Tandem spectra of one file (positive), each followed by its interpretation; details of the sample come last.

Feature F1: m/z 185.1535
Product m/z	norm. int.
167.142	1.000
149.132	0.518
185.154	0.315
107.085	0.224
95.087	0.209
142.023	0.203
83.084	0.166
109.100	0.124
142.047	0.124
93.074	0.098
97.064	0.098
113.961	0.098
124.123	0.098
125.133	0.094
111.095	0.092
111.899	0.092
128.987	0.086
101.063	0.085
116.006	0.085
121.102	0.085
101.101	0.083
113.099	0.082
[M+H]+ of C11H20O2; a weak lead is gamma-Undecalactone, CCCCCCCC1CCC(=O)O1 or something close to it. Class: Lactones. Retention 5.7 min.
Chance of each structure for C11H20O2 [M+H]+: delta-Undecalactone, CCCCCCC1CCCC(=O)O1 (0.21); gamma-Undecalactone, CCCCCCCC1CCC(=O)O1 (0.10); CCCCCCC1(C)CCC(=O)O1 (0.10); 5-methyl-6-pentyloxan-2-one, CCCCCC1OC(=O)CCC1C (0.10); 9-Methyldecano-4-lactone, CC(C)CCCCC1CCC(=O)O1 (0.07); not listed (0.42)
Annotated peaks: 185.154 C11H21O2+ precursor; 167.142 C11H19O+; 149.132 C11H17+; 125.133 C9H17+; 121.102 C9H13+; 109.100 C8H13+; 107.085 C8H11+; 97.064 C6H9O+

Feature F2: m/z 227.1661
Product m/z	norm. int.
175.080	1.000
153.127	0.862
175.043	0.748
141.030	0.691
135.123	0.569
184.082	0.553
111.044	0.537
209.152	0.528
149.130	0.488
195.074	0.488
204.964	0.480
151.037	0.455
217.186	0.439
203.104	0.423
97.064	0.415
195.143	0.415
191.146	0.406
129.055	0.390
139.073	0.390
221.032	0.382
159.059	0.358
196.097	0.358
Composition C13H23O3+; not identified further. This scan alone may not settle the call. Some main peaks are unassigned, so the spectrum may be mixed. Retention 5.9 min.

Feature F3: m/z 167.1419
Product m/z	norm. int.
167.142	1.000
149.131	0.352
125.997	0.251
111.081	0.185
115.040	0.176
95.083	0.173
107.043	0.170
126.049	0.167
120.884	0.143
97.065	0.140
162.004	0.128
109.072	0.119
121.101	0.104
Composition C11H19O+; not identified further. This scan alone may not settle the call. Retention 5.7 min.

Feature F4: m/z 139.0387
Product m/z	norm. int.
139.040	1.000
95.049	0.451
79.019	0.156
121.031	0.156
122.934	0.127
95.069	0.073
C7H7O3+; most likely C7H6O3 as [M+H]+. No structure assigned. Retention 6.4 min.
Chance of each structure for C7H6O3 [M+H]+: 3-hydroxybenzoic acid, O=C(O)c1cccc(O)c1 (0.18); 4-Hydroxybenzoic acid, O=C(O)c1ccc(O)cc1 (0.16); 1,3-dioxaspiro[3.5]nona-5,6-dien-2-one, O=C1OC2(C=C=CCC2)O1 (0.03); not listed (0.63)
Annotated peaks: 139.040 C7H7O3+ precursor; 95.049 C6H7O+; 79.019 C5H3O+

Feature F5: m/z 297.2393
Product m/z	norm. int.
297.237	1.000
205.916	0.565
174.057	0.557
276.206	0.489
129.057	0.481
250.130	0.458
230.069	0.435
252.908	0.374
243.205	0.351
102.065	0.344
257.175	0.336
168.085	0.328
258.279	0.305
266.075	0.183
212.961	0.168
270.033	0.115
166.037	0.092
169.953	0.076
Best ion formula, uncertain: C16H34NaO3+. Another ion of the same compound would help confirm this. Some main peaks are unassigned, so the spectrum may be mixed. Retention 6.4 min.

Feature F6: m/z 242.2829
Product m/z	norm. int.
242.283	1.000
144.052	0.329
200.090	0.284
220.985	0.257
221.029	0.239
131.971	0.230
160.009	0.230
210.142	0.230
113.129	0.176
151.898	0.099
Composition C16H36N+; not identified further. This scan alone may not settle the call. Some main peaks are unassigned, so the spectrum may be mixed. Retention 6.2 min.

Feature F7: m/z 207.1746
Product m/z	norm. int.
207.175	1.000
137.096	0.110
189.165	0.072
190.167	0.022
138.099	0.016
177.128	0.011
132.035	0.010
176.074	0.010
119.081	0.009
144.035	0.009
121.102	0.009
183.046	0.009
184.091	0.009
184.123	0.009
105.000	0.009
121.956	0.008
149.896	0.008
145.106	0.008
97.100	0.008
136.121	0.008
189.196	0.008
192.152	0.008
[M+H]+ of C14H22O; best candidate, uncertain: Cashmeran, CC1C(C)(C)C2=C(C(=O)CCC2)C1(C)C. Retention 6.2 min.
Chance of each structure for C14H22O [M+H]+: Cashmeran, CC1C(C)(C)C2=C(C(=O)CCC2)C1(C)C (0.52); not listed (0.48)
Annotated peaks: 207.175 C14H23O+ precursor; 189.165 C14H21+; 177.128 C12H17O+; 137.096 C9H13O+; 121.102 C9H13+; 97.100 C7H13+

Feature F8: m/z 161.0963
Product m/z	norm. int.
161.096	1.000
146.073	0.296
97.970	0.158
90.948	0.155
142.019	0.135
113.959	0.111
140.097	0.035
Best ion formula, uncertain: C11H13O+. Retention 6.3 min.

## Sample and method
Study organism: Homo sapiens
MS platform: maXis
Method: UPLC-Q-TOF maXis positive mode
Material: personal beauty product
Dataset: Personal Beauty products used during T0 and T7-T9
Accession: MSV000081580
